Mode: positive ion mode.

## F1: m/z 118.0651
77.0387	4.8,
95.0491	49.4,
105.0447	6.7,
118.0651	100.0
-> Best ion formula, uncertain: C8H8N+. Retention 6.2 min.

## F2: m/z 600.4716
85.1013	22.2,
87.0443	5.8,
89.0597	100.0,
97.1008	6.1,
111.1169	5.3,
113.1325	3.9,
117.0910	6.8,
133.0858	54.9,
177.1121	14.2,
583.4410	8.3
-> Low-mass fragments fit 133.0858 C6H13O3+, 117.0910 C6H13O2+, 111.1169 C8H15+, 97.1008 C7H13+, 89.0597 C4H9O2+, 87.0443 C4H7O2+, 85.1013 C6H13+. Often a marker: 133.0858 (polyethylene glycol unit), 89.0597 (polyethylene glycol unit); isomers are possible. Retention 6.2 min.

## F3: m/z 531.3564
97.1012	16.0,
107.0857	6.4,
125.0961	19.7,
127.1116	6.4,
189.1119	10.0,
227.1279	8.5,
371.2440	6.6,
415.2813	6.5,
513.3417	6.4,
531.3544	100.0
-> Low-mass fragments fit 127.1116 C8H15O+, 125.0961 C8H13O+, 107.0857 C8H11+, 97.1012 C7H13+. Tentative formulas, best first: C27H52N2O6P+ 0.33. Retention 6.3 min.

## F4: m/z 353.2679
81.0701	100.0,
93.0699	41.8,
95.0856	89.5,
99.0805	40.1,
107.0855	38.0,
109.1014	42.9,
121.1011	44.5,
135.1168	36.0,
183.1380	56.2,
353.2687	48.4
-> A weak lead: MG 18:3, C21H36O4, [M+H]+. (p = 0.54). Retention 6.0 min.
Peak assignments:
  81.0701 C6H9+
  93.0699 C7H9+
  95.0856 C7H11+
  99.0805 C6H11O+
  107.0855 C8H11+
  109.1014 C8H13+
  121.1011 C9H13+
  135.1168 C10H15+
  183.1380 C11H19O2+
  353.2687 C21H37O4+ precursor

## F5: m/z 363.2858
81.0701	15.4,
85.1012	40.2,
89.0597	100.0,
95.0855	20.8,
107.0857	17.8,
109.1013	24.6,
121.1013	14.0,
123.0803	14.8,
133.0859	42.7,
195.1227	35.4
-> Low-mass fragments fit 133.0859 C6H13O3+, 123.0803 C8H11O+, 121.1013 C9H13+, 109.1013 C8H13+, 107.0857 C8H11+, 95.0855 C7H11+, 89.0597 C4H9O2+, 85.1012 C6H13+, 81.0701 C6H9+. Often a marker: 133.0859 (polyethylene glycol unit), 89.0597 (polyethylene glycol unit); isomers are possible. Tentative formulas, best first: C18H39N2O5+ 0.34. Retention 6.3 min.

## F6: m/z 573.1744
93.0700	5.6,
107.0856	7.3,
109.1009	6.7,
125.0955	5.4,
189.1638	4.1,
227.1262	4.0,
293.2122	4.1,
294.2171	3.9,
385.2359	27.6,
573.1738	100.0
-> Best ion formula, uncertain: C30H30NaO10+. Another ion of the same compound would help confirm this. Retention 6.0 min.

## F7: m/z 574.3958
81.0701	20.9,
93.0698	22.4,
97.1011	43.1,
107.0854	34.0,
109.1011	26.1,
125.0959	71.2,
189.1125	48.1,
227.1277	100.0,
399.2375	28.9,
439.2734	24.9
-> Tentative formulas, best first: C30H56NO9+ 0.65. If C30H56NO9+: assigned ions: 399.2375 C21H35O7+, 227.1277 C12H19O4+, 189.1125 C9H17O4+, 125.0959 C8H13O+, 109.1011 C8H13+, 107.0854 C8H11+, 97.1011 C7H13+, 93.0698 C7H9+, 81.0701 C6H9+. Retention 5.9 min.

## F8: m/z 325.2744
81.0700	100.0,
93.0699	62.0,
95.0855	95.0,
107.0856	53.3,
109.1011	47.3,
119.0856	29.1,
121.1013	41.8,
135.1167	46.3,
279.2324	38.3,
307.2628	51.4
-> Likely formula C20H36O3 ([M+H]+, ion C20H37O3+). Class: Fatty Acyls. (p = 0.94). Retention 5.9 min.
Peak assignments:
  81.0700 C6H9+
  93.0699 C7H9+
  95.0855 C7H11+
  107.0856 C8H11+
  109.1011 C8H13+
  119.0856 C9H11+
  121.1013 C9H13+
  135.1167 C10H15+
  279.2324 C18H31O2+ loss of C2H6O
  307.2628 C20H35O2+ loss of H2O

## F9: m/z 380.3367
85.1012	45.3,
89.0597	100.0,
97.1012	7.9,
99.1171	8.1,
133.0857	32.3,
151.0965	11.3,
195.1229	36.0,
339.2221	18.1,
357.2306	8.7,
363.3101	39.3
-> [M+NH4]+ of C20H42O5; probably 3,6,9,12-Tetraoxatetracosan-1-ol, CCCCCCCCCCCCOCCOCCOCCOCCO or a near isomer. Class: Organooxygen compounds. (p = 0.81). Retention 6.3 min.
Peak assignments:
  85.1012 C6H13+
  97.1012 C7H13+
  99.1171 C7H15+
  151.0965 C6H15O4+
  195.1229 C8H19O5+
  363.3101 C20H43O5+ loss of NH3
Ranked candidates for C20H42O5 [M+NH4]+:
  3,6,9,12-Tetraoxatetracosan-1-ol, CCCCCCCCCCCCOCCOCCOCCOCCO: 0.81
  2-[2-[2-[2-(3-methylundecoxy)ethoxy]ethoxy]ethoxy]ethanol, CCCCCCCCC(C)CCOCCOCCOCCOCCO: 0.06
  something else: 0.13

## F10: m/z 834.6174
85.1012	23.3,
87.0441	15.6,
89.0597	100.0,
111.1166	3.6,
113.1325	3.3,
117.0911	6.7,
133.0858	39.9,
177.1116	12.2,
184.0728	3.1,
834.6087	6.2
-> Tentatively CCCCCCCCCCCCCOCCOCCOCCOCCOCCOCCOCCOCCOCCOCCOCCOCCOCCOCCO or a related isomer (C41H84O15, [M+NH4]+). Class: Organooxygen compounds. (p = 0.51). Retention 6.4 min.
Peak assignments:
  85.1012 C6H13+
  87.0441 C4H7O2+
  89.0597 C4H9O2+
  117.0911 C6H13O2+
  133.0858 C6H13O3+
  177.1116 C8H17O4+
  834.6087 C41H88NO15+ precursor
Ranked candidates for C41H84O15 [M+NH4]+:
  CCCCCCCCCCCCCOCCOCCOCCOCCOCCOCCOCCOCCOCCOCCOCCOCCOCCOCCO: 0.37
  CC(C)CCCCCCCCCCOCCOCCOCCOCCOCCOCCOCCOCCOCCOCCOCCOCCOCCOCCO: 0.05
  something else: 0.58

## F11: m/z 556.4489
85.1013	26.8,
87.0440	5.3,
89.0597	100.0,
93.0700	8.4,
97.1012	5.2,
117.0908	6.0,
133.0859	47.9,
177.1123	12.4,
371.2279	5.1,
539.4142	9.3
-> Low-mass fragments fit 133.0859 C6H13O3+, 97.1012 C7H13+, 93.0700 C7H9+, 89.0597 C4H9O2+, 87.0440 C4H7O2+, 85.1013 C6H13+. Often a marker: 133.0859 (polyethylene glycol unit), 89.0597 (polyethylene glycol unit); isomers are possible. Retention 6.2 min.

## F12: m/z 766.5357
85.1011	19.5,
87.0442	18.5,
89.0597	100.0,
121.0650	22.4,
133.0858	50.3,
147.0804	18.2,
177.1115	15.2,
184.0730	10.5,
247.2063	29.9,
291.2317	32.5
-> Tentatively CCCCCCCCCc1ccc(OCCOCCOCCOCCOCCOCCOCCOCCOCCOCCOCCOCCO)cc1 or a related isomer (C39H72O13, [M+NH4]+). (p = 0.52). Retention 6.3 min.
Peak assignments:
  85.1011 C6H13+
  87.0442 C4H7O2+
  89.0597 C4H9O2+
  121.0650 C8H9O+
  133.0858 C6H13O3+
  147.0804 C10H11O+
  177.1115 C8H17O4+
  184.0730 C9H12O4+•
  247.2063 C17H27O+
  291.2317 C19H31O2+
Ranked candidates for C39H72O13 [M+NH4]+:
  CCCCCCCCCc1ccc(OCCOCCOCCOCCOCCOCCOCCOCCOCCOCCOCCOCCO)cc1: 0.33
  CCCCCCC(C)(C)c1ccc(OCCOCCOCCOCCOCCOCCOCCOCCOCCOCCOCCOCCO)cc1: 0.04
  something else: 0.63

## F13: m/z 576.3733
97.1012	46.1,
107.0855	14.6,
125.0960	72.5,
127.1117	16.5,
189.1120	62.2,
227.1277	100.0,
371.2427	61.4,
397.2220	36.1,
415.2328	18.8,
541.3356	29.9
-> Best ion formula, uncertain: C29H54NO10+. Retention 6.3 min.
Peak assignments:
  97.1012 C7H13+
  107.0855 C8H11+
  125.0960 C8H13O+
  127.1117 C8H15O+
  189.1120 C9H17O4+
  227.1277 C12H19O4+
  371.2427 C20H35O6+
  415.2328 C21H35O8+
  541.3356 C29H49O9+ loss of H2O + NH3

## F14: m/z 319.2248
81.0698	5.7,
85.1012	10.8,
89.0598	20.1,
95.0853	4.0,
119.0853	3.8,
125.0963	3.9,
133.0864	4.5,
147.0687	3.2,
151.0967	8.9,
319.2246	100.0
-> Likely formula C18H32O3 ([M+Na]+, ion C18H32NaO3+). Another ion of the same compound would help confirm this. (p = 0.86). Retention 6.4 min.
Peak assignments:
  81.0698 C6H9+
  85.1012 C6H13+
  95.0853 C7H11+
  119.0853 C9H11+
  125.0963 C8H13O+
  319.2246 C18H32NaO3+ precursor

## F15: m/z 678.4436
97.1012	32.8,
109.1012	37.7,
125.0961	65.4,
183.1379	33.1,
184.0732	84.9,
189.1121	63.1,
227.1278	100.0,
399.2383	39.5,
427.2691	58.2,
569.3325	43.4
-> Low-mass fragments fit 125.0961 C8H13O+, 109.1012 C8H13+, 97.1012 C7H13+. Retention 6.3 min.

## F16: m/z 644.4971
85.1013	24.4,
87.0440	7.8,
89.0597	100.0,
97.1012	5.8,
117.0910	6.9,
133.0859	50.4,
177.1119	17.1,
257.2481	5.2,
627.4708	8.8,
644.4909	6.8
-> Tentatively CCCCCCCCCCCCOCCOCCOCCOCCOCCOCCOCCOCCOCCOCCO or a related isomer (C32H66O11, [M+NH4]+). Class: Organooxygen compounds. (p = 0.66). Retention 6.2 min.
Peak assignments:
  85.1013 C6H13+
  87.0440 C4H7O2+
  89.0597 C4H9O2+
  97.1012 C7H13+
  117.0910 C6H13O2+
  133.0859 C6H13O3+
  177.1119 C8H17O4+
  257.2481 C16H33O2+
  644.4909 C32H70NO11+ precursor
Ranked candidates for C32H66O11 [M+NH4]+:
  CCCCCCCCCCCCOCCOCCOCCOCCOCCOCCOCCOCCOCCOCCO: 0.66
  CC(C)CC(C)CC(CC(C)C)OCCOCCOCCOCCOCCOCCOCCOCCOCCOCCO: 0.03
  something else: 0.31

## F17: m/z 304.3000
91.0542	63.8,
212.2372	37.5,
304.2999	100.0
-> Benzododecinium, CCCCCCCCCCCC[N+](C)(C)Cc1ccccc1 or a close isomer (C21H38N, [M]+). Class: Benzene and substituted derivatives. (p = 0.97). Retention 6.0 min.
Peak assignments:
  91.0542 C7H7+
  212.2372 C14H30N+ loss of C7H8
  304.2999 C21H38N+ precursor
Ranked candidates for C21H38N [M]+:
  Benzododecinium, CCCCCCCCCCCC[N+](C)(C)Cc1ccccc1: 0.97
  something else: 0.03

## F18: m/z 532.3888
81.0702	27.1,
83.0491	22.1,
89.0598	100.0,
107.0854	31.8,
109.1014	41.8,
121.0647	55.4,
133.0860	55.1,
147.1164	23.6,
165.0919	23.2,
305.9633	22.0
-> Low-mass fragments fit 147.1164 C11H15+, 133.0860 C6H13O3+, 121.0647 C8H9O+, 109.1014 C8H13+, 107.0854 C8H11+, 89.0598 C4H9O2+, 83.0491 C5H7O+, 81.0702 C6H9+. Often a marker: 133.0860 (polyethylene glycol unit), 89.0598 (polyethylene glycol unit); isomers are possible. Retention 6.0 min.

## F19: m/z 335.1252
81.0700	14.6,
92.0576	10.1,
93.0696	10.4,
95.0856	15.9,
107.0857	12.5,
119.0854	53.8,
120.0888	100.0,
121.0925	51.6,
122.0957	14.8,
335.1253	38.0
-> Ion formula C19H20NaO4+; adduct and structure open. Another ion of the same compound would help confirm this. Retention 6.3 min.

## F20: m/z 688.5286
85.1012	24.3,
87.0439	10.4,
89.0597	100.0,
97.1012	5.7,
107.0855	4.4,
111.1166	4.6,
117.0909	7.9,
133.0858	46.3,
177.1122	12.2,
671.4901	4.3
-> Low-mass fragments fit 133.0858 C6H13O3+, 117.0909 C6H13O2+, 97.1012 C7H13+, 89.0597 C4H9O2+, 87.0439 C4H7O2+, 85.1012 C6H13+. Often a marker: 133.0858 (polyethylene glycol unit), 89.0597 (polyethylene glycol unit); isomers are possible. Retention 6.2 min.

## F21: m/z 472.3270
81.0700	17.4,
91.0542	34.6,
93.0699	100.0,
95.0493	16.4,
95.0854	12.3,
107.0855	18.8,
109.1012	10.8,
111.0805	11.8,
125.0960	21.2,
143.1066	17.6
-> Best ion formula, uncertain: C25H46NO7+. (p = 0.62). Retention 5.9 min.
Peak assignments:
  81.0700 C6H9+
  91.0542 C7H7+
  93.0699 C7H9+
  95.0493 C6H7O+
  95.0854 C7H11+
  107.0855 C8H11+
  109.1012 C8H13+
  111.0805 C7H11O+
  125.0960 C8H13O+
  143.1066 C8H15O2+

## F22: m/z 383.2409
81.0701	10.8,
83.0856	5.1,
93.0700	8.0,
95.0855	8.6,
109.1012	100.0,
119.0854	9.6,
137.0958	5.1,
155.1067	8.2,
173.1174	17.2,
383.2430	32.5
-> Best ion formula, uncertain: C21H35O6+. This scan alone may not settle the call. (p = 0.68). Retention 6.0 min.
Peak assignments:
  81.0701 C6H9+
  83.0856 C6H11+
  93.0700 C7H9+
  95.0855 C7H11+
  109.1012 C8H13+
  119.0854 C9H11+
  137.0958 C9H13O+
  155.1067 C9H15O2+
  173.1174 C9H17O3+
  383.2430 C21H35O6+ precursor

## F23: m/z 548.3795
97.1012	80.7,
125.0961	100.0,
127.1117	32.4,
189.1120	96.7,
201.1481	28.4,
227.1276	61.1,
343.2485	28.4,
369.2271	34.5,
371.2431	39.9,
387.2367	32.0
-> Best ion formula, uncertain: C28H54NO9+. Retention 6.3 min.
Peak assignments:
  97.1012 C7H13+
  125.0961 C8H13O+
  127.1117 C8H15O+
  189.1120 C9H17O4+
  201.1481 C11H21O3+
  227.1276 C12H19O4+
  343.2485 C19H35O5+
  371.2431 C20H35O6+
  387.2367 C20H35O7+

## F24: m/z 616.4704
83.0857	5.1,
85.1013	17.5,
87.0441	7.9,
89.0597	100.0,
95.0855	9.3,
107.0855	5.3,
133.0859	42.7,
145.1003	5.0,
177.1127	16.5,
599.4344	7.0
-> Low-mass fragments fit 133.0859 C6H13O3+, 107.0855 C8H11+, 95.0855 C7H11+, 89.0597 C4H9O2+, 87.0441 C4H7O2+, 85.1013 C6H13+, 83.0857 C6H11+. Often a marker: 133.0859 (polyethylene glycol unit), 89.0597 (polyethylene glycol unit); isomers are possible. Retention 5.9 min.

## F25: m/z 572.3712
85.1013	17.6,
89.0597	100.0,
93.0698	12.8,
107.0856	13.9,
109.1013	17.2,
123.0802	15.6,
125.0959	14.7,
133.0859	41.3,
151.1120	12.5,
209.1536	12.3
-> Tentative formulas, best first: C30H55NO7P+ 0.67. Top candidate: [M+H]+ of C30H54NO7P. If C30H55NO7P+: fragments: 209.1536 C13H21O2+, 151.1120 C10H15O+, 125.0959 C8H13O+, 123.0802 C8H11O+, 109.1013 C8H13+, 107.0856 C8H11+, 93.0698 C7H9+, 85.1013 C6H13+. Retention 5.8 min.

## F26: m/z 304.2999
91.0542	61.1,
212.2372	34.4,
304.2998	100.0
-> Benzododecinium, CCCCCCCCCCCC[N+](C)(C)Cc1ccccc1 or a close isomer (C21H38N, [M]+). Class: Benzene and substituted derivatives. (p = 0.97). Retention 5.9 min.
Peak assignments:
  91.0542 C7H7+
  212.2372 C14H30N+ loss of C7H8
  304.2998 C21H38N+ precursor
Ranked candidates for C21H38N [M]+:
  Benzododecinium, CCCCCCCCCCCC[N+](C)(C)Cc1ccccc1: 0.97
  something else: 0.03

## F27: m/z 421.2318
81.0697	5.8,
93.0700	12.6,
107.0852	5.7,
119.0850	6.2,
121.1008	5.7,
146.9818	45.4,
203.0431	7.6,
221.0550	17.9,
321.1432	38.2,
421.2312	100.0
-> [M+Na]+ of C18H39O7P, probably Tri(butoxyethyl)phosphate, CCCCOCCOP(=O)(OCCOCCCC)OCCOCCCC. Class: Organic phosphoric acids and derivatives. (p = 0.78). Retention 6.1 min.
Peak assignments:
  81.0697 C6H9+
  93.0700 C7H9+
  107.0852 C8H11+
  119.0850 C9H11+
  121.1008 C9H13+
  146.9818 C2H5NaO4P+
  221.0550 C6H15NaO5P+
  321.1432 C12H27NaO6P+
  421.2312 C18H39NaO7P+ precursor
Ranked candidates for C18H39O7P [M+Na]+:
  Tri(butoxyethyl)phosphate, CCCCOCCOP(=O)(OCCOCCCC)OCCOCCCC: 0.78
  tris[2-(2-methylpropoxy)ethyl] phosphate, CC(C)COCCOP(=O)(OCCOCC(C)C)OCCOCC(C)C: 0.07
  something else: 0.15

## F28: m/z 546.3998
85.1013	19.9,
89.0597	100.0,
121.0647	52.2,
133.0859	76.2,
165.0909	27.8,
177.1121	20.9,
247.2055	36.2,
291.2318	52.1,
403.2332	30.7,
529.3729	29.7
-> Tentatively CCCCCCCCCc1ccc(OCCOCCOCCOCCOCCOCCOCCO)cc1 or a related isomer (C29H52O8, [M+NH4]+). Class: Benzene and substituted derivatives. (p = 0.52). Retention 6.4 min.
Peak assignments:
  85.1013 C6H13+
  121.0647 C8H9O+
  165.0909 C10H13O2+
  247.2055 C17H27O+
  291.2318 C19H31O2+
  403.2332 C20H35O8+
  529.3729 C29H53O8+ loss of NH3
Ranked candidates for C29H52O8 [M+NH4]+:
  CCCCCCCCCc1ccc(OCCOCCOCCOCCOCCOCCOCCO)cc1: 0.22
  CCCCCCC(C)(C)c1ccc(OCCOCCOCCOCCOCCOCCOCCO)cc1: 0.18
  something else: 0.60

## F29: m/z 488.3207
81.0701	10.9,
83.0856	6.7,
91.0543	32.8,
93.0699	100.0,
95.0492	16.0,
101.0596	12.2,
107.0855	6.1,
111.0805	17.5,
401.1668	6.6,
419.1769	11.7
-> Low-mass fragments fit 111.0805 C7H11O+, 107.0855 C8H11+, 101.0596 C5H9O2+, 95.0492 C6H7O+, 93.0699 C7H9+, 91.0543 C7H7+, 83.0856 C6H11+, 81.0701 C6H9+. Often a marker: 91.0543 (benzyl or tropylium); isomers are possible. Tentative formulas, best first: C25H46NO8+ 0.31. Retention 5.9 min.

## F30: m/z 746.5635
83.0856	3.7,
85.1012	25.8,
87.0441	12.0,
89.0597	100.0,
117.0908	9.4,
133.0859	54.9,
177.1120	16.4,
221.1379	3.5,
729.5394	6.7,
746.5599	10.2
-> Tentatively CCCCCCCCCCCCCOCCOCCOCCOCCOCCOCCOCCOCCOCCOCCOCCOCCO or a related isomer (C37H76O13, [M+NH4]+). (p = 0.51). Retention 6.4 min.
Peak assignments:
  85.1012 C6H13+
  87.0441 C4H7O2+
  89.0597 C4H9O2+
  117.0908 C6H13O2+
  133.0859 C6H13O3+
  177.1120 C8H17O4+
  746.5599 C37H80NO13+ precursor
Ranked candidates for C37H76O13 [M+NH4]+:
  CCCCCCCCCCCCCOCCOCCOCCOCCOCCOCCOCCOCCOCCOCCOCCOCCO: 0.37
  CC(C)CCCCCCCCCCOCCOCCOCCOCCOCCOCCOCCOCCOCCOCCOCCOCCO: 0.04
  something else: 0.59

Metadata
Organism listed for the study: Homo sapiens
MS platform: Q Exactive
Study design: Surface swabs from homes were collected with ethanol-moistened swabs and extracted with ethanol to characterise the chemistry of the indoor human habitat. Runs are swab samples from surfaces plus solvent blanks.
Run details: setting: house; material: surface swab; extract: ethanol
Data set: Homechem LCMS data
